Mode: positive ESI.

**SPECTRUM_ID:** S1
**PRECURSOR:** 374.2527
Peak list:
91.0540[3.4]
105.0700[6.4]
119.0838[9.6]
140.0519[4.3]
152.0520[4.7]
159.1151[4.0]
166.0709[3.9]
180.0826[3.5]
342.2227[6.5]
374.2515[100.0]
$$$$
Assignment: Tentatively Curacin A, C=CCC(CCC(C)=CC=CCCC=CC1CSC(C2CC2C)=N1)OC (C23H35NOS, [M+H]+). Retention 6.8 min.
Peaks:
  m/z 91.0540 C7H7+
  m/z 105.0700 C8H9+
  m/z 119.0838 C9H11+
  m/z 140.0519 C7H10NS+
  m/z 152.0520 C8H10NS+
  m/z 159.1151 C12H15+
  m/z 342.2227 C22H32NS+ loss of CH4O
  m/z 374.2515 C23H36NOS+ precursor
Possible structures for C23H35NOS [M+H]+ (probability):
  0.65 Curacin A, C=CCC(CCC(C)=CC=CCCC=CC1CSC(C2CC2C)=N1)OC
  0.03 C=CCCC1=NC(C=CCCC=CC=C(C)CCC(CC=C)OC)CS1
  0.03 CC=CCC(CCC=CC=CCCC=CC1CSC(C2CC2C)=N1)OC (in silico)
  0.29 other

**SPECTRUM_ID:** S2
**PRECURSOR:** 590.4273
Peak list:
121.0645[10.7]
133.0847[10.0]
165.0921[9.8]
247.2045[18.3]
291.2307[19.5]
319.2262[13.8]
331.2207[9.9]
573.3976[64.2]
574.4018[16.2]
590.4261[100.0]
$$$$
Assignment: Ion C31H60NO9+, likely [M+NH4]+ of C31H56O9; structure open. Retention 7.8 min.
Peaks:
  m/z 121.0645 C8H9O+
  m/z 165.0921 C10H13O2+
  m/z 247.2045 C17H27O+
  m/z 291.2307 C19H31O2+
  m/z 319.2262 C20H31O3+
  m/z 573.3976 C31H57O9+ loss of NH3
  m/z 590.4261 C31H60NO9+ precursor
Possible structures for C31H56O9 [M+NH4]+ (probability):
  0.38 CCCCCCCCCc1ccc(OCCOCCOCCOCCOCCOCCOCCOCCO)cc1
  0.62 other

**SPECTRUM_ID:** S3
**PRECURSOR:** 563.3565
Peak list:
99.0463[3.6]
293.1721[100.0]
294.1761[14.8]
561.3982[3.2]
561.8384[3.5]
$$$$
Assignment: Ion formula C30H52NaO8+; adduct and structure open. A better scan would help confirm this. Retention 8.0 min.

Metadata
Sample origin: Cyanobacteria
MS platform: maXis
Preparation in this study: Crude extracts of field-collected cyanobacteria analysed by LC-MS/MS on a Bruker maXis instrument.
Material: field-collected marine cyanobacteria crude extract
Method: maXis LC-MS/MS
Title: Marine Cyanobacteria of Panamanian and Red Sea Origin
Tags: cyanobacteria
Accession: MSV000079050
